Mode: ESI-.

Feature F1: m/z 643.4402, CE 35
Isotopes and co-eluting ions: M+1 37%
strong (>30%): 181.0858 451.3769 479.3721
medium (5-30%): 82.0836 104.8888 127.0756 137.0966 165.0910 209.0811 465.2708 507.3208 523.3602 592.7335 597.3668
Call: Best ion formula, uncertain: C35H63O10-. (p = 0.61). RT = 6.0 min.
Fragment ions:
  127.0756 C7H11O2-
  137.0966 C9H13O-
  165.0910 C10H13O2-
  181.0858 C10H13O3-
  209.0811 C11H13O4-
  451.3769 C28H51O4-
  465.2708 C22H41O10-
  479.3721 C29H51O5-
  523.3602 C30H51O7-

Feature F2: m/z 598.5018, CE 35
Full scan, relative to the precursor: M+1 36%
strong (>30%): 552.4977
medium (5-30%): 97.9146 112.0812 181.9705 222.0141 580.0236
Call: Best ion formula, uncertain: C35H68NO6-. (p = 0.75). RT = 6.1 min.
Fragment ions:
  552.4977 C34H66NO4- (loss of CH2O2)

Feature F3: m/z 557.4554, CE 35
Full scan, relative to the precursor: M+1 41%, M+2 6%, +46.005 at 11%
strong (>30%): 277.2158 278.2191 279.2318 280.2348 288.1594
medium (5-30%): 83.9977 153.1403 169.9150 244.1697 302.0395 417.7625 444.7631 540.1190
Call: Ion formula C36H61O4-; adduct and structure open. Some main peaks are unassigned, so the spectrum may be mixed. RT = 5.9 min

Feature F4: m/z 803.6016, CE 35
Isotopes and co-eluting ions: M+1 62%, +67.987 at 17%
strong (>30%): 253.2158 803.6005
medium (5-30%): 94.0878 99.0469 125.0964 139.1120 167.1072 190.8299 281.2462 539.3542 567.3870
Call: Best ion formula, uncertain: C48H83O9-. RT = 6.0 min.
Fragment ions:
  125.0964 C8H13O-
  139.1120 C9H15O-
  167.1072 C10H15O2-
  253.2158 C16H29O2-
  281.2462 C18H33O2-
  539.3542 C30H51O8-
  567.3870 C32H55O8-
  803.6005 precursor

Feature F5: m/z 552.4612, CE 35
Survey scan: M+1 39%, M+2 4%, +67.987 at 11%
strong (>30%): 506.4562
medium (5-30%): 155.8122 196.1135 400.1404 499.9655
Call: Best ion formula, uncertain: C33H62NO5-. (p = 0.90). RT = 5.8 min.
Fragment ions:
  196.1135 C14H14N-
  506.4562 C32H60NO3- (loss of CH2O2)

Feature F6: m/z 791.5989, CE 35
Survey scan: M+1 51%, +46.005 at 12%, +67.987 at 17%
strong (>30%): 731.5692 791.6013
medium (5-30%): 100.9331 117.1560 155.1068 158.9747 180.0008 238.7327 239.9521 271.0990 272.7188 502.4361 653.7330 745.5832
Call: Best ion formula, uncertain: C47H83O9-. A better scan would help confirm this. RT = 6.0 min

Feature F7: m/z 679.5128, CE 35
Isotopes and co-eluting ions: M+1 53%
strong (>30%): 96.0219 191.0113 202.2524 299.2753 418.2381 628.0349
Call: Best ion formula, uncertain: C40H71O8-. A better scan would help confirm this. Some main peaks are unassigned, so the spectrum may be mixed. RT = 5.9 min

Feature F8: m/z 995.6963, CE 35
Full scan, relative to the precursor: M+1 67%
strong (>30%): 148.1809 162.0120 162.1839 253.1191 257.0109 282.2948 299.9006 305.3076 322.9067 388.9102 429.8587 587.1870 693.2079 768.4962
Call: Best ion formula, uncertain: C56H100O12P-. A better scan would help confirm this. Some main peaks are unassigned, so the spectrum may be mixed. RT = 5.9 min

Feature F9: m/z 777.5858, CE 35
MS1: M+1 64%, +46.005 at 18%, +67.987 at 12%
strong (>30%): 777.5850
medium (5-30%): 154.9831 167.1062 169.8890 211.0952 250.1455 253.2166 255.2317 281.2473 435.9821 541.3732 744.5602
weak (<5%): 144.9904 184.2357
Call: Best ion formula, uncertain: C46H81O9-. RT = 6.1 min.
Fragment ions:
  154.9831 C2H3O8-
  167.1062 C10H15O2-
  211.0952 C11H15O4-
  253.2166 C16H29O2-
  255.2317 C16H31O2-
  281.2473 C18H33O2-
  541.3732 C30H53O8-
  777.5850 precursor

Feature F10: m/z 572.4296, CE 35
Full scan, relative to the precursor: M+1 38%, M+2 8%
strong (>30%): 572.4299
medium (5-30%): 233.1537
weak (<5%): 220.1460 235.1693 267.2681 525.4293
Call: Best ion formula, uncertain: C35H58NO5-. (p = 0.52). RT = 5.8 min.
Fragment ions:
  233.1537 C15H21O2-
  235.1693 C15H23O2-
  267.2681 C18H35O-
  572.4299 precursor

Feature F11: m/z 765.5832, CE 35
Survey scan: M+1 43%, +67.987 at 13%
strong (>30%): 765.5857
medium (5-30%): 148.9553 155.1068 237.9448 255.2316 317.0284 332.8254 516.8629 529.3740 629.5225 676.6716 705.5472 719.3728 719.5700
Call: Best ion formula, uncertain: C45H81O9-. A better scan would help confirm this. RT = 6.0 min

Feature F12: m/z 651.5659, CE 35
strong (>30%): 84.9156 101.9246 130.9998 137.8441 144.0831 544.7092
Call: Reads as inorganic or metal-containing ion. (p = 0.65) The spectrum may be mixed. RT = 5.9 min

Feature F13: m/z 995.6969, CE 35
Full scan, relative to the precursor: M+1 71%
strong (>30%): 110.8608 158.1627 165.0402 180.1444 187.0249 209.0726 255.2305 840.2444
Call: Best ion formula, uncertain: C56H100O12P-. A better scan would help confirm this. (p = 0.70). RT = 6.2 min.
Fragment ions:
  165.0402 C5H9O6-
  187.0249 C7H7O6-
  255.2305 C16H31O2-

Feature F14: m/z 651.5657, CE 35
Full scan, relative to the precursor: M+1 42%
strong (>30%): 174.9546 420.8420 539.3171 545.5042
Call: Reads as inorganic or metal-containing ion. (p = 0.65). RT = 5.9 min

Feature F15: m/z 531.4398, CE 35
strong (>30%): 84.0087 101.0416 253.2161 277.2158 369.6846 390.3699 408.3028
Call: Best ion formula, uncertain: C34H59O4-. Some main peaks are unassigned, so the spectrum may be mixed. The spectrum may be mixed. RT = 5.8 min

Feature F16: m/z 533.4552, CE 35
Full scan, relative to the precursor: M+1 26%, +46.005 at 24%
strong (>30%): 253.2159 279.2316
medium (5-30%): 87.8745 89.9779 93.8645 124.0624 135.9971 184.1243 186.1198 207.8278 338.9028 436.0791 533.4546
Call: Best ion formula, uncertain: C34H61O4-. (p = 0.74). RT = 6.2 min.
Fragment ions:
  253.2159 C16H29O2-
  279.2316 C18H31O2-
  533.4546 precursor

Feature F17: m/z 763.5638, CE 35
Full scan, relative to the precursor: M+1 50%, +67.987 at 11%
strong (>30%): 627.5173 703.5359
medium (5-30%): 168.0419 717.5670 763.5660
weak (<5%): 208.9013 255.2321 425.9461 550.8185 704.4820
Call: Best ion formula, uncertain: C40H80N2O9P-. A better scan would help confirm this. (p = 0.76). RT = 6.0 min.
Fragment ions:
  168.0419 C4H11NO4P-
  703.5359 C38H76N2O7P- (loss of C2H4O2)
  763.5660 precursor

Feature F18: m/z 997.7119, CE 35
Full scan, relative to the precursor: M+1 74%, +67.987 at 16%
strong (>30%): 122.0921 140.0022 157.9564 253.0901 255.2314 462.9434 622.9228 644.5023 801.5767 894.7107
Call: A weak lead: PI O-47:4, C56H103O12P, [M-H]-. RT = 6.0 min

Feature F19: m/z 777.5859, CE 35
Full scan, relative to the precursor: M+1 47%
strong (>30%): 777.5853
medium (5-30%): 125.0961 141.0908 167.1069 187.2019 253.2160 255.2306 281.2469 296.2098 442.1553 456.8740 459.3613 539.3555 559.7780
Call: Best ion formula, uncertain: C46H81O9-. RT = 5.9 min.
Fragment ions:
  125.0961 C8H13O-
  141.0908 C8H13O2-
  167.1069 C10H15O2-
  253.2160 C16H29O2-
  255.2306 C16H31O2-
  281.2469 C18H33O2-
  539.3555 C30H51O8-
  777.5853 precursor

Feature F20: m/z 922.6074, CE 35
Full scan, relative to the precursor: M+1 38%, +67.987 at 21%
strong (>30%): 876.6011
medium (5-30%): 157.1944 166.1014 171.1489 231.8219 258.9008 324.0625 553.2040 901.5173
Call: Mass differences fit CH2O2 to 876.6011. RT = 6.2 min

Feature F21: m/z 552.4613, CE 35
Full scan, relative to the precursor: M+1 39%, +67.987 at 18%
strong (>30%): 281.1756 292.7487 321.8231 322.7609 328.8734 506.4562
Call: Best ion formula, uncertain: C33H62NO5-. Some main peaks are unassigned, so the spectrum may be mixed. RT = 5.9 min

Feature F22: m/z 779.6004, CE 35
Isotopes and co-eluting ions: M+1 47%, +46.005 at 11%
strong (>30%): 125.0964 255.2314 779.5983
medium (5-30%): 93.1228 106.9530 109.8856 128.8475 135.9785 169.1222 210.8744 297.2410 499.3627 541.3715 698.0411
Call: Best ion formula, uncertain: C46H83O9-. RT = 6.1 min.
Fragment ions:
  125.0964 C8H13O-
  169.1222 C10H17O2-
  255.2314 C16H31O2-
  297.2410 C18H33O3-
  499.3627 C28H51O7-
  541.3715 C30H53O8-
  779.5983 precursor

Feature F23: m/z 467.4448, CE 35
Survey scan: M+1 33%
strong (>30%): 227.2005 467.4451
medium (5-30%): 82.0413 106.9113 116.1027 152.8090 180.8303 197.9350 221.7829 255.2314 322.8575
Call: Likely formula C30H60O3 ([M-H]-, ion C30H59O3-). Likely class: Fatty Acyls. A better scan would help confirm this. (p = 0.70). RT = 6.1 min.
Fragment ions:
  227.2005 C14H27O2-
  255.2314 C16H31O2-
  467.4451 precursor

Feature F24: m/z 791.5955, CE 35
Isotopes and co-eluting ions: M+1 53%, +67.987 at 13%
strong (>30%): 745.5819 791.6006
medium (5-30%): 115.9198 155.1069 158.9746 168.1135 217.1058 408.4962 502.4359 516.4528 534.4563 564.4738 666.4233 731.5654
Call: Best ion formula, uncertain: C47H83O9-. A better scan would help confirm this. RT = 6.0 min

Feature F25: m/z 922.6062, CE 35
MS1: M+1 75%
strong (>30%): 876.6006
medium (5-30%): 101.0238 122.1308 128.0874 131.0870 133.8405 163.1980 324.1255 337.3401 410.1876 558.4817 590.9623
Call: Mass differences fit CH2O2 to 876.6006. RT = 6.1 min

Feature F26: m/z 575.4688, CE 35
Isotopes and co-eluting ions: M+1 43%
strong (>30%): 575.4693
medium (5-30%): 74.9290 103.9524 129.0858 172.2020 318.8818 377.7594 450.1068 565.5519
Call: Best ion formula, uncertain: C36H63O5-. This ion alone may not settle the call. RT = 5.9 min

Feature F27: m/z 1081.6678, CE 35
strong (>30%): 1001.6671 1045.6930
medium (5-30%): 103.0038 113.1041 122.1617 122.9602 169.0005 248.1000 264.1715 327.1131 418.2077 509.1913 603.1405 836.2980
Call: Mass differences fit HCl to 1045.6930. RT = 5.9 min

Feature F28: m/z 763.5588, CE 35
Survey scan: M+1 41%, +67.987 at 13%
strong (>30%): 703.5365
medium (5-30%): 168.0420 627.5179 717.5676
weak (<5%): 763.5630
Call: Best ion formula, uncertain: C40H80N2O9P-. A better scan would help confirm this. (p = 0.76). RT = 6.1 min.
Fragment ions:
  168.0420 C4H11NO4P-
  703.5365 C38H76N2O7P- (loss of C2H4O2)
  763.5630 precursor

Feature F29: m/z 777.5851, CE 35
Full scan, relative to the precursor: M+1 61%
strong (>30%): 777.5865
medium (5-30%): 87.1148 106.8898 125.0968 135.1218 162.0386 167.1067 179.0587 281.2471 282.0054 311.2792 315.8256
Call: Ion formula C46H81O9-; adduct and structure open. A better scan would help confirm this. RT = 5.8 min

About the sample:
Instrument: Obitrap ID-X Tribrid
Study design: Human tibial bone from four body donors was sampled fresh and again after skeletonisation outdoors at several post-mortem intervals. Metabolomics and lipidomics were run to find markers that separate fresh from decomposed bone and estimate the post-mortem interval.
This injection: method: HILIC, negative ESI, metabolomics; run type: pooled QC; material: Bone
Title: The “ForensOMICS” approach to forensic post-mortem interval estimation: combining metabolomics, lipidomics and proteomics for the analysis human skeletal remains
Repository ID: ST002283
